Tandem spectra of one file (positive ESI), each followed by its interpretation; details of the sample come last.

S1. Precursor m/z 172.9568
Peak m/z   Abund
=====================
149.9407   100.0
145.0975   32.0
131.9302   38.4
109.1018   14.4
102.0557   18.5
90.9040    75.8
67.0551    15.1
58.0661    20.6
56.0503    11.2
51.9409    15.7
Likely inorganic or metal-containing ion. tR 17.1 min.

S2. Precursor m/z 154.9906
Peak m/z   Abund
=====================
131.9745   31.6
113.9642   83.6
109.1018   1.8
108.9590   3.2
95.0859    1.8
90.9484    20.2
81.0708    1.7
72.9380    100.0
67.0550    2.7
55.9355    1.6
Likely inorganic or metal-containing ion. tR 17.1 min.

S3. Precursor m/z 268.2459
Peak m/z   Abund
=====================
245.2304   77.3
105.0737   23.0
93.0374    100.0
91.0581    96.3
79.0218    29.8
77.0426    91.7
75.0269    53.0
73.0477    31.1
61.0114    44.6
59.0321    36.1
Unknown. tR 17.1 min.

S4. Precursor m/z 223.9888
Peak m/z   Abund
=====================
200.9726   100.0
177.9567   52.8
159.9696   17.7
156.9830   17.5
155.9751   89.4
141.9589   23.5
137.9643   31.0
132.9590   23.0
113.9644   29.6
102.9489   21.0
Likely inorganic or metal-containing ion. tR 17.1 min.

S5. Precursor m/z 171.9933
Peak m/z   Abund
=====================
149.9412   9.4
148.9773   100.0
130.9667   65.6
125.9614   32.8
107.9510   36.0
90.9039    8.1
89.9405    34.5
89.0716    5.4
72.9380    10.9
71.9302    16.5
Likely inorganic or metal-containing ion. tR 17.1 min.

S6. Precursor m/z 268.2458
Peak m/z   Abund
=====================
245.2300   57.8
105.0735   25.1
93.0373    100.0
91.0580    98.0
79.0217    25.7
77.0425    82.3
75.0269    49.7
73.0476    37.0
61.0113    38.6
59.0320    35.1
No confident match or formula. tR 17.2 min.

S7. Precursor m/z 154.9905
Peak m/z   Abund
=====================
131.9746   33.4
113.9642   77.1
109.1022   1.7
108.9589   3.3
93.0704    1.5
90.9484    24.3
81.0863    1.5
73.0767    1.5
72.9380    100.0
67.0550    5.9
Likely inorganic or metal-containing ion. tR 17.2 min.

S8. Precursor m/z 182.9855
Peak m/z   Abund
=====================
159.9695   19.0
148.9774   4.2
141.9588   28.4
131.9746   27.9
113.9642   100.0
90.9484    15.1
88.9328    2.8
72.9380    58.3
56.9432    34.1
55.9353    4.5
Likely inorganic or metal-containing ion. tR 17.2 min.

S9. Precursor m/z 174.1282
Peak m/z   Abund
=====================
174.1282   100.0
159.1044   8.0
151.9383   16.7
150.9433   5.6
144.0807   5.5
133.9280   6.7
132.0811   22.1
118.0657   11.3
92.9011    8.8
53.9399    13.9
The ion is C12H16N+. tR 17.1 min.

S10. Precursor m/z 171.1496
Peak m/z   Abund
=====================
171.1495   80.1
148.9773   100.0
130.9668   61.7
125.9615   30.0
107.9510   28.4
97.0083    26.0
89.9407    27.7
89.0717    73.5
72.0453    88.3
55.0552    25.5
Tentative composition C9H19N2O+. Much of the strong signal is not assigned to this ion. tR 17.1 min.

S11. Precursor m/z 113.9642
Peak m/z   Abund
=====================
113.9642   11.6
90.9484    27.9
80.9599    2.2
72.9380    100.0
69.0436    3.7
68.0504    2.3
Likely iron adduct ion: FeC2H4NO+. A better scan would help confirm this. tR 17.1 min.

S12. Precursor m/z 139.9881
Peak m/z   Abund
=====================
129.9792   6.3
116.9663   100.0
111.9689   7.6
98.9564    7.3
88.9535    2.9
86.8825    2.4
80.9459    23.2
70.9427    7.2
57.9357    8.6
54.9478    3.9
Likely inorganic or metal-containing ion. tR 17.2 min.

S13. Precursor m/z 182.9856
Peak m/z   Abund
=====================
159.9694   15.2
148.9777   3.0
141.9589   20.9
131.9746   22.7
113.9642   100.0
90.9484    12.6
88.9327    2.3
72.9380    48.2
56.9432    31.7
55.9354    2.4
Likely inorganic or metal-containing ion. tR 17.1 min.

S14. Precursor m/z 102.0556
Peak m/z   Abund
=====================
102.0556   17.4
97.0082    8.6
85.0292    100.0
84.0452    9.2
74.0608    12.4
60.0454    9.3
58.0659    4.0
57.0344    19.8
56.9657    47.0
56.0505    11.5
Ion C4H8NO2+, likely [M+H]+ of C4H7NO2; structure open. tR 17.1 min.
Peak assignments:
- 56.0505 C3H6N+ loss of CH2O2
- 57.0344 C3H5O+ loss of CH3NO
- 58.0659 C3H8N+ loss of CO2
- 60.0454 C2H6NO+ loss of C2H2O
- 74.0608 C3H8NO+ loss of CO
- 84.0452 C4H6NO+ loss of H2O
- 85.0292 C4H5O2+ loss of NH3
- 102.0556 C4H8NO2+ precursor
Ranked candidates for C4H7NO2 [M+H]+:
- Acetoacetamide, CC(=O)CC(N)=O: 17%
- none of these: 83%

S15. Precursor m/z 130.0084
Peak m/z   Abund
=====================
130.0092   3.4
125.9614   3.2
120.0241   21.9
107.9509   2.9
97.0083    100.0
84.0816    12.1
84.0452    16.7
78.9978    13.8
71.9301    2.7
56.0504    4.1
Likely aluminium adduct ion: AlC3H5NO3+. tR 17.1 min.

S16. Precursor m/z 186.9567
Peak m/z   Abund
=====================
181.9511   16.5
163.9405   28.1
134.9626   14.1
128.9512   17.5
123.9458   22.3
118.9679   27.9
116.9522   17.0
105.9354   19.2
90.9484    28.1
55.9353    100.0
Likely inorganic or metal-containing ion. tR 17.1 min.

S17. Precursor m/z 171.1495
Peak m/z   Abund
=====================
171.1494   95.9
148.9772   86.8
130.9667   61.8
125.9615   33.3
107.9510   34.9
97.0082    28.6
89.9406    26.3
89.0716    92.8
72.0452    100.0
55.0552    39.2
[M+H]+ of C9H18N2O; best candidate, uncertain: 3-Cyclohexyl-1,1-dimethylurea, CN(C)C(=O)NC1CCCCC1. tR 17.2 min.

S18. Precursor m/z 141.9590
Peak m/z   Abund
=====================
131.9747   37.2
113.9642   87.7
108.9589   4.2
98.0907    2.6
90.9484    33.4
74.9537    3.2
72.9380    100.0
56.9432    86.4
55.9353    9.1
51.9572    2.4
Likely inorganic or metal-containing ion. tR 17.1 min.

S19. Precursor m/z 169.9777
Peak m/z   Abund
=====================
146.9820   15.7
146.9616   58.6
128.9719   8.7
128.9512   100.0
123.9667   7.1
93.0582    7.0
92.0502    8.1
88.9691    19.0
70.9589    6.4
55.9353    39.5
Likely inorganic or metal-containing ion. tR 17.1 min.

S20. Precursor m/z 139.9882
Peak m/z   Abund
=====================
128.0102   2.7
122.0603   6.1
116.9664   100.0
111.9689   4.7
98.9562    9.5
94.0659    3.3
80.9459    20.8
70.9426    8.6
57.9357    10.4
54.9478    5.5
Likely inorganic or metal-containing ion. tR 17.1 min.

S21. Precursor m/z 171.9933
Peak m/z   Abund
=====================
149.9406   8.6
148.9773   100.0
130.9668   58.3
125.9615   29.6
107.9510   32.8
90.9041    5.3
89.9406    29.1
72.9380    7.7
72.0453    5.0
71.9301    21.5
Likely inorganic or metal-containing ion. tR 17.2 min.

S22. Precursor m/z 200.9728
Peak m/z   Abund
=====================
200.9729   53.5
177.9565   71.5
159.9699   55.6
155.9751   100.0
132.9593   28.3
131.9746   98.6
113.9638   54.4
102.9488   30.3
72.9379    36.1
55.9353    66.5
Likely inorganic or metal-containing ion. tR 17.2 min.

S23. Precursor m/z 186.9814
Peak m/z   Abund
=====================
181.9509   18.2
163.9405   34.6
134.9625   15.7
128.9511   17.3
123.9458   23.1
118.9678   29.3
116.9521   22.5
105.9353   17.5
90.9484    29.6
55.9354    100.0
Likely inorganic or metal-containing ion. tR 17.2 min.

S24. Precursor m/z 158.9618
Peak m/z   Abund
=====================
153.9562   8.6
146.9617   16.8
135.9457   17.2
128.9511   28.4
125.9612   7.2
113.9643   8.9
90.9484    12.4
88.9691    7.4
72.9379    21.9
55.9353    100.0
Likely inorganic or metal-containing ion. tR 17.2 min.

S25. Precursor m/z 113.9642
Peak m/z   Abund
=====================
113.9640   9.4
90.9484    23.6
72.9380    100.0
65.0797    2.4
Likely iron adduct ion: FeC2H4NO+. A better scan would help confirm this. tR 17.2 min.

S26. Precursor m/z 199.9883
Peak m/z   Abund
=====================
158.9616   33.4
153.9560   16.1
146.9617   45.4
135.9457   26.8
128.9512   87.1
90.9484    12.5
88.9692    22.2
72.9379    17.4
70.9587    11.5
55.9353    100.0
Likely inorganic or metal-containing ion. tR 17.1 min.

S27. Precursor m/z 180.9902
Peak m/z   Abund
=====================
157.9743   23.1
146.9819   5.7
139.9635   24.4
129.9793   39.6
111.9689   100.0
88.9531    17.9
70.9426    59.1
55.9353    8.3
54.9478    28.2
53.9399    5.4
Likely inorganic or metal-containing ion. tR 17.2 min.

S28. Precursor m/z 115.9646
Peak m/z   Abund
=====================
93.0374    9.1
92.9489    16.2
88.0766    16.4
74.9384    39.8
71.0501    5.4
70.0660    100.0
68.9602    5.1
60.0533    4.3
Unassigned. tR 17.2 min.

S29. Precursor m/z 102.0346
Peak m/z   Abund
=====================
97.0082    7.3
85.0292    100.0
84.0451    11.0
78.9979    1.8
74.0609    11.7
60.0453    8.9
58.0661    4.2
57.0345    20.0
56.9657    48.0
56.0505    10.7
Unassigned. tR 17.1 min.

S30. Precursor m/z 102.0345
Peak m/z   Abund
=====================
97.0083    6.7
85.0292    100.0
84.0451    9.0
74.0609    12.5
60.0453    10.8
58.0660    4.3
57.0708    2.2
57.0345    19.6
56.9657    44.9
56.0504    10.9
No annotation. tR 17.2 min.

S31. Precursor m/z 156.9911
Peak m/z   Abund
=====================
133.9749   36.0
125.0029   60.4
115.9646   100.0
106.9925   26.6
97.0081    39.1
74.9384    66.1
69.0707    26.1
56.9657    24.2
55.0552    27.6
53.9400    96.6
Likely inorganic or metal-containing ion. tR 17.2 min.

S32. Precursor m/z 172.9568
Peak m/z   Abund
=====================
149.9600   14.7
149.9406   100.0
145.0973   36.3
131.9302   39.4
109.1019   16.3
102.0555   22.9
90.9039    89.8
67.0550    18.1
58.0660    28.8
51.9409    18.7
Likely inorganic or metal-containing ion. tR 17.2 min.

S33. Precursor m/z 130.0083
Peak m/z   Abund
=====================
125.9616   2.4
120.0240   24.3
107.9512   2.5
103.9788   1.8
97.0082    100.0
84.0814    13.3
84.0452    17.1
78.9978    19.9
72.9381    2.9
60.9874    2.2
Likely aluminium adduct ion: AlC3H5NO3+. tR 17.2 min.

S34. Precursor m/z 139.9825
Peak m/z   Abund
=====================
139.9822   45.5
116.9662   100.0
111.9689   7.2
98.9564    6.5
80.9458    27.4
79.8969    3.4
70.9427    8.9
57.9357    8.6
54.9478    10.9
Likely inorganic or metal-containing ion. tR 17.1 min.

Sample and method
Source: Mus musculus domesticus
Mass spectrometer: Q Exactive
Study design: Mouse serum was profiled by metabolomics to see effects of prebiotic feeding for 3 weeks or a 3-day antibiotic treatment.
Material: serum
Title: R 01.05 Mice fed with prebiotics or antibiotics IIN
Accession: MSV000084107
